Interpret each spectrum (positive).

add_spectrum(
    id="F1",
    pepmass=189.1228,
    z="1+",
    msms={57.0705: (34, "C4H9+"), 86.0967: (55, "C5H12N+"), 88.0396: (15, "C3H6NO2+"), 105.0660: (31, "C3H9N2O2+ (loss of C5H8O)"), 105.9347: 10, 105.9631: 15, 107.9062: 10, 113.9637: 10, 121.9659: 12, 124.0759: (9, "C7H10NO+ (loss of CH7NO2)"), 126.0913: (13, "C7H12NO+ (loss of CH5NO2)"), 128.9505: 47, 143.1173: (12, "C7H15N2O+ (loss of CH2O2)"), 146.9611: 11, 148.9321: 8, 149.9401: 15, 149.9607: 12, 166.9427: 14, 171.1123: (7, "C8H15N2O2+ (loss of H2O)"), 172.0963: (100, "C8H14NO3+ (loss of NH3)"), 173.0999: 7, 189.1231: (11, "C8H17N2O3+ precursor")}
)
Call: Likely formula C8H16N2O3 ([M+H]+, ion C8H17N2O3+). RT = 0.4 min

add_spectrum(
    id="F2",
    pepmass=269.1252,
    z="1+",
    msms={80.9482: 8, 115.0979: 3, 116.9381: 3, 170.0826: 3, 182.0571: (76, "C10H9NNaO+ (loss of C4H9NO)"), 183.0601: 7, 210.0518: (100, "C11H9NNaO2+ (loss of C3H9N)"), 211.0555: 14, 269.1249: (40, "C14H18N2NaO2+ precursor")}
)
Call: Likely Hypaphorine, C[N+](C)(C)C(Cc1c[nH]c2ccccc12)C(=O)O (C14H18N2O2, [M+Na]+). RT = 1.6 min.
Candidates, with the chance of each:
Hypaphorine, C[N+](C)(C)C(Cc1c[nH]c2ccccc12)C(=O)O as [M+Na]+: 0.81
3-(1H-indol-3-yl)-2-(propylamino)propanoic acid, CCCNC(Cc1c[nH]c2ccccc12)C(=O)O as [M+Na]+: 0.07
something else: 0.12

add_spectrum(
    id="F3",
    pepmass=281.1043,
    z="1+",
    msms={60.0814: (100, "C3H10N+"), 180.0205: (58, "C9H7ClNO+"), 181.0238: 6, 182.0175: 13, 222.0309: (71, "C11H9ClNO2+ (loss of C3H9N)"), 223.0342: 11, 223.9698: 5, 224.0279: 20, 265.9802: 6, 281.1041: (13, "C14H18ClN2O2+ precursor")}
)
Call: Likely formula C14H18ClN2O2 ([M]+, ion C14H18ClN2O2+). RT = 2.6 min.
Candidates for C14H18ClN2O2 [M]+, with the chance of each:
C[N+](C)(C)C(Cc1c[nH]c2ccc(Cl)cc12)C(=O)O (in silico): 0.07
C[N+](C)(C)C(Cc1c[nH]c2c(Cl)cccc12)C(=O)O (in silico): 0.05
something else: 0.88

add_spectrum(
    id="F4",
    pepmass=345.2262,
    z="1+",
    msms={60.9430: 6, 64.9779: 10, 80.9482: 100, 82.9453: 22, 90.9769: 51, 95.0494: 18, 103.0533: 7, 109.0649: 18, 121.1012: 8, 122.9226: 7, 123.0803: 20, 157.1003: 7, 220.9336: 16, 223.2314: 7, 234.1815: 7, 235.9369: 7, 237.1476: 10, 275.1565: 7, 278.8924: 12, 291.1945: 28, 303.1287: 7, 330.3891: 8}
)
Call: The ion is C18H33O6+. This scan alone may not settle the call. Much of the strong signal is not assigned to this ion. RT = 3.3 min

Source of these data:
Species: Homo sapiens
MS platform: Q Exactive
Sample metadata: material: blood plasma
Dataset: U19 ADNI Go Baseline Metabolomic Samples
Tags: plasma
